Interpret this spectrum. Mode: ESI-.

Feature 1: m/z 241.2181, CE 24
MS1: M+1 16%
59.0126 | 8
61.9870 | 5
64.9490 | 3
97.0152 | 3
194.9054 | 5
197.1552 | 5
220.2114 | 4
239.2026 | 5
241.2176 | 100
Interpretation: Ion formula probably C15H29O2-. This scan alone may not settle the call. Elutes at 4.2 min.

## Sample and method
Organism or sample type: Homo sapiens
MS platform: Thermo Q Exactive Orbitrap
Sample metadata: strain: K562; genotype: IFITM3 overexpression; material: cultured cells; group: K562 Oe-IFITM3; chromatography: Reversed phase; ACQUITY UPLC HSS T3 (150 x 2.1mm,1.8um)
Dataset: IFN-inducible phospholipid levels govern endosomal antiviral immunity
